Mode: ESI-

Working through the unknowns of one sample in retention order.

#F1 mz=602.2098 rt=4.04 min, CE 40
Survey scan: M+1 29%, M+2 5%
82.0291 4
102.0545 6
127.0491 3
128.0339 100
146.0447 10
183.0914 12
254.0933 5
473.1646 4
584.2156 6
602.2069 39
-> Fragments with one fitting formula: 128.0339 C5H6NO3-, 102.0545 C4H8NO2-.

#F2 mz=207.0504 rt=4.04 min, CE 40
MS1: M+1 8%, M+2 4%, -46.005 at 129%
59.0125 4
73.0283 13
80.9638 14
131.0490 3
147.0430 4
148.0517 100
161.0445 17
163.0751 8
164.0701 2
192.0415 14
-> Mass differences fit CH2O2 to 161.0445. Composition C7H11O7-; not identified further. A better scan would help confirm this. Some main peaks are unassigned, so the spectrum may be mixed.

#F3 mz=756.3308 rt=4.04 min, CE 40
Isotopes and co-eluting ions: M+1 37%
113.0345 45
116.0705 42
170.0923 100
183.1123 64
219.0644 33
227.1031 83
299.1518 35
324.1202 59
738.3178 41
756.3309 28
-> Mass differences fit H2O to 738.3178. Fragments with one fitting formula: 116.0705 C5H10NO2-. Ranked ion formulas (unconfirmed): C42H50N3O8S- (score 0.18, explains 97%).

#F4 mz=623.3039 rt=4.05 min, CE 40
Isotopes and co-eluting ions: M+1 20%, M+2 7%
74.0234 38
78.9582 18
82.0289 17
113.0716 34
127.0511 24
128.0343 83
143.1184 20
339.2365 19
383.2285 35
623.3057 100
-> Fragments with one fitting formula: 128.0343 C5H6NO3-, 113.0716 C5H9N2O-, 82.0289 C4H4NO-, 74.0234 C2H4NO2-.

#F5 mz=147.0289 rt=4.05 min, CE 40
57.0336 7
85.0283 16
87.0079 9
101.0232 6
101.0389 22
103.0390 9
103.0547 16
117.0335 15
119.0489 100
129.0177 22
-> Composition C5H7O5-; not identified further. The spectrum may be mixed.

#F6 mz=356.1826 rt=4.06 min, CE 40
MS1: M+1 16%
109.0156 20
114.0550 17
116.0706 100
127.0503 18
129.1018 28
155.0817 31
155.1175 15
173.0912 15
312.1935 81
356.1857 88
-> Fragments with one fitting formula: 116.0706 C5H10NO2-, 114.0550 C5H8NO2-.

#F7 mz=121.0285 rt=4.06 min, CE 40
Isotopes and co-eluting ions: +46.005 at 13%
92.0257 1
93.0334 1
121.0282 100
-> Mass differences fit CO to 93.0334. Likely formula C7H6O2 ([M-H]-, ion C7H5O2-). Class: Organooxygen compounds. Confidence 1.00.
Candidates for C7H6O2 [M-H]-, with the chance of each: 4-hydroxybenzaldehyde, O=Cc1ccc(O)cc1, p=30% | 3-Hydroxybenzaldehyde, O=Cc1cccc(O)c1, p=21% | 3-(hydroxymethylidene)cyclopenta-1,4-diene-1-carbaldehyde, O=CC1=CC(=CO)C=C1, p=18% | other, p=31%

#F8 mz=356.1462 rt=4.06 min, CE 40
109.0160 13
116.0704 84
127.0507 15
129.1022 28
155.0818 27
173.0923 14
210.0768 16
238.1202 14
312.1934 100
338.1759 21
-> Fragments with one fitting formula: 116.0704 C5H10NO2-. The spectrum may be mixed.

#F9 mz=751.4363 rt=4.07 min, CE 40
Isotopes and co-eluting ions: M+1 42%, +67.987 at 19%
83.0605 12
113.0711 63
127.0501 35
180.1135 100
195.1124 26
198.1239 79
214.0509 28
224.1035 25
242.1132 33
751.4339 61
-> Fragments with one fitting formula: 113.0711 C5H9N2O-, 83.0605 C4H7N2-.

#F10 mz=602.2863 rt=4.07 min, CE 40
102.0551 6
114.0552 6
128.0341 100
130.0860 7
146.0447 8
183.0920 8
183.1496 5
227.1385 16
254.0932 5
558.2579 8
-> Likely formula C29H41N5O9 ([M-H]-, ion C29H40N5O9-). A better scan would help confirm this. Confidence 0.92. The spectrum may be mixed.
Candidates for C29H41N5O9 [M-H]-, with the chance of each: beta-casochemotide-1, CC(C)C(NC(=O)C1CCCN1C(=O)C(N)Cc1ccc(O)cc1)C(=O)NC(CCC(=O)O)C(=O)N1CCCC1C(=O)O, p=30% | other, p=70%

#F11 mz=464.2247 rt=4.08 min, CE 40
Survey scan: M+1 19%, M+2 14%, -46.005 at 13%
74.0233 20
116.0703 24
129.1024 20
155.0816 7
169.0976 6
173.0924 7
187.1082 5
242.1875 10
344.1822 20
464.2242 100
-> Fragments with one fitting formula: 116.0703 C5H10NO2-, 74.0233 C2H4NO2-. Ranked ion formulas (unconfirmed): C19H34N3O10- (score 0.35, explains 96%).

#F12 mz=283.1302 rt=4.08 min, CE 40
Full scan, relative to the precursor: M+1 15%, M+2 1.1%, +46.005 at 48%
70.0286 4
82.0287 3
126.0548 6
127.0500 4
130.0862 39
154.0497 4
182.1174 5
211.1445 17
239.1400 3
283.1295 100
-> Peaks explained: 211.1445 C11H19N2O2-, 182.1174 C10H16NO2-, 154.0497 C7H8NO3-, 130.0862 C6H12NO2-, 127.0500 C5H7N2O2-, 126.0548 C6H8NO2-. Ion formula probably C13H19N2O5-. Confidence 0.51.

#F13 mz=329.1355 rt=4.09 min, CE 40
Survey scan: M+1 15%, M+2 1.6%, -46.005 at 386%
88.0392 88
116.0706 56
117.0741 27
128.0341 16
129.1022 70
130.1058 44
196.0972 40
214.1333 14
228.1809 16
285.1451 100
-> Mass differences fit CO2 to 285.1451. Ion formula probably C14H21N2O7-. A better scan would help confirm this. Confidence 0.82.

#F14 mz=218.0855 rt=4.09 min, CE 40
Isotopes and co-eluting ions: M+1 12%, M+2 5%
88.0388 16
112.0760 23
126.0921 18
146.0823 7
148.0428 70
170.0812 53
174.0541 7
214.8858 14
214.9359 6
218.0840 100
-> Mass differences fit CH4S to 170.0812. Assigned ions: 170.0812 C8H12NO3-, 148.0428 C5H10NO2S-, 146.0823 C6H12NO3-, 126.0921 C7H12NO-, 112.0760 C6H10NO-, 88.0388 C3H6NO2-. Tentatively Met-C4:0, CCCC(=O)NC(CCSC)C(=O)O (C9H17NO3S, [M-H]-). Class: Carboxylic acids and derivatives. Confidence 0.66.
Candidates for C9H17NO3S [M-H]-, with the chance of each: Met-C4:0, CCCC(=O)NC(CCSC)C(=O)O, p=66% | other, p=34%

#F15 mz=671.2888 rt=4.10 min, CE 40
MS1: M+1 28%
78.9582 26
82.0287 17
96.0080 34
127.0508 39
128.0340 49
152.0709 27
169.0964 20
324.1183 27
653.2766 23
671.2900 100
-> Mass differences fit H2O to 653.2766. Fragments with one fitting formula: 128.0340 C5H6NO3-, 96.0080 C4H2NO2-.

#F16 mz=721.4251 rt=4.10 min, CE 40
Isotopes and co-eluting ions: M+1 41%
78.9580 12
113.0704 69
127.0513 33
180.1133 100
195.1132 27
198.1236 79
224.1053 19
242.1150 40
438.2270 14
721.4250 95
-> No annotation.

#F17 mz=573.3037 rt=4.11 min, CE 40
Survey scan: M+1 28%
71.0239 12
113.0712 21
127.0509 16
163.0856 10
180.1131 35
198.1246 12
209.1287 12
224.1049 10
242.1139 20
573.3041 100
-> Fragments with one fitting formula: 113.0712 C5H9N2O-, 71.0239 C2H3N2O-.

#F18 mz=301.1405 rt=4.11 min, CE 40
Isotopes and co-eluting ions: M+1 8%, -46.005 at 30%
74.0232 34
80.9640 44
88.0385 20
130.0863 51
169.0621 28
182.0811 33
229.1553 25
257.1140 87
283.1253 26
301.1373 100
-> Ion formula probably C13H21N2O6-. This ion alone may not settle the call. Confidence 0.80.

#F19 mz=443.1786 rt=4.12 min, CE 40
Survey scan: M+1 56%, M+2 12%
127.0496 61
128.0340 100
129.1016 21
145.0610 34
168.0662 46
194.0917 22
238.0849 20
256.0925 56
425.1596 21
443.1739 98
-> Reads as magnesium adduct ion (MgC16H34NO9Cl-). Confidence 0.53.

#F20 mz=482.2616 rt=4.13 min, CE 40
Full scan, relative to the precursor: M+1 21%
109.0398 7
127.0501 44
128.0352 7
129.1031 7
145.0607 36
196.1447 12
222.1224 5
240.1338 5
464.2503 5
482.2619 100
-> Mass differences fit H2O to 464.2503. Fragments with one fitting formula: 129.1031 C6H13N2O-. Ranked ion formulas (unconfirmed): C22H36N5O7- (score 0.29, explains 93%).

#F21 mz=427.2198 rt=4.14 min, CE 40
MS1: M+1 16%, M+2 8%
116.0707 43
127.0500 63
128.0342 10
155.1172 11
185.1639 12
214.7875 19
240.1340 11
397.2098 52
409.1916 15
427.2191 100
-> Fragments with one fitting formula: 128.0342 C5H6NO3-, 116.0707 C5H10NO2-. Ranked ion formulas (unconfirmed): C24H31N2O5- (score 0.08, explains 81%).

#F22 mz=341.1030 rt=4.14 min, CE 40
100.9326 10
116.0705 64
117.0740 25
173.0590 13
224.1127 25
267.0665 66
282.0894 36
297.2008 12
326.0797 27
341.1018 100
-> Composition C19H17O6-; not identified further. The spectrum may be mixed.

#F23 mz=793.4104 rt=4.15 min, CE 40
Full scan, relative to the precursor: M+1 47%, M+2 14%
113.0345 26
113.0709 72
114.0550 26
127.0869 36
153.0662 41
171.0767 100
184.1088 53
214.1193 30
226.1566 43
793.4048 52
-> Fragments with one fitting formula: 114.0550 C5H8NO2-, 113.0709 C5H9N2O-.

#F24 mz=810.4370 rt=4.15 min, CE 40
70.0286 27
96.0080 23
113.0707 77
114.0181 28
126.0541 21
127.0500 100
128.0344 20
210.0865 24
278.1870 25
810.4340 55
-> Fragments with one fitting formula: 128.0344 C5H6NO3-, 114.0181 C4H4NO3-, 113.0707 C5H9N2O-, 96.0080 C4H2NO2-, 70.0286 C3H4NO-.

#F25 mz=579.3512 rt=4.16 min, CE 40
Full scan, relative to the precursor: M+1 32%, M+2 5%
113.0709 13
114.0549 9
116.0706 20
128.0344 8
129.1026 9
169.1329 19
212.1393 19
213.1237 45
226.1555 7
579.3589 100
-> Fragments with one fitting formula: 128.0344 C5H6NO3-, 116.0706 C5H10NO2-, 114.0549 C5H8NO2-, 113.0709 C5H9N2O-.

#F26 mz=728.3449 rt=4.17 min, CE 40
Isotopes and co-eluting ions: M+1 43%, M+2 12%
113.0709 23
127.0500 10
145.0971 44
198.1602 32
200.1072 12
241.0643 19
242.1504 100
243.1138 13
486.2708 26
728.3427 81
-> Fragments with one fitting formula: 113.0709 C5H9N2O-.

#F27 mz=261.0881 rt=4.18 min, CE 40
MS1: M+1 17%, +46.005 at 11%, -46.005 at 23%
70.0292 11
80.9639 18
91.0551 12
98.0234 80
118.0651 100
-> Ion formula probably C13H13N2O4-. Confidence 0.69.

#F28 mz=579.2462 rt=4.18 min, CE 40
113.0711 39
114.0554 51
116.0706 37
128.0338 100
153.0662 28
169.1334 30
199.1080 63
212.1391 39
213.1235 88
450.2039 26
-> Fragments with one fitting formula: 116.0706 C5H10NO2-, 114.0554 C5H8NO2-, 113.0711 C5H9N2O-. The spectrum may be mixed.

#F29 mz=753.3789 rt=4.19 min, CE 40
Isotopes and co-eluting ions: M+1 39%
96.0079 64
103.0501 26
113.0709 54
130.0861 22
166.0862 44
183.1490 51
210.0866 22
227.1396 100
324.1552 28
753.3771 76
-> Fragments with one fitting formula: 113.0709 C5H9N2O-. Ranked ion formulas (unconfirmed): C44H53N2O9- (score 0.08, explains 100%).

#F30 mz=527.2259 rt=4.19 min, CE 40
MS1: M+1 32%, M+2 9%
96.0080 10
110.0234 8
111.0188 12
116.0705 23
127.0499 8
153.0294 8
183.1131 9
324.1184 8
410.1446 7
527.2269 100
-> Fragments with one fitting formula: 116.0705 C5H10NO2-, 96.0080 C4H2NO2-.

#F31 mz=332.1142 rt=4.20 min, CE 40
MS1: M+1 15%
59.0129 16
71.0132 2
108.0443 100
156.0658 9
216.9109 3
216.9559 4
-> Fragments with one fitting formula: 59.0129 C2H3O2-. Ranked ion formulas (unconfirmed): C17H18NO6- (score 0.83, explains 83%). Top candidate: [M-H]- of C17H19NO6.

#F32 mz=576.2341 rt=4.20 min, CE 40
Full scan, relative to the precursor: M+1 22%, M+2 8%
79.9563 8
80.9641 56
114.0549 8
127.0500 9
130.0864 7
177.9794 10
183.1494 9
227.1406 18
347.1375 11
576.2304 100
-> Fragments with one fitting formula: 114.0549 C5H8NO2-.

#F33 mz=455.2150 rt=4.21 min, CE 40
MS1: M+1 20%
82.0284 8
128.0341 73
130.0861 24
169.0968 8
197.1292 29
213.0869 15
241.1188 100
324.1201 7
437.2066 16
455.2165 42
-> Likely formula C18H28N4O6 ([M+CH3COO]-, ion C20H31N4O8-). This ion alone may not settle the call. Confidence 0.82.

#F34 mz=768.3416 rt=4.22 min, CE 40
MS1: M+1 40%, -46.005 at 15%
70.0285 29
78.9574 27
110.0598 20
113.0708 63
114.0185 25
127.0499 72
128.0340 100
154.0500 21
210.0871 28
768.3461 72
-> Fragments with one fitting formula: 128.0340 C5H6NO3-, 114.0185 C4H4NO3-, 113.0708 C5H9N2O-, 70.0285 C3H4NO-.
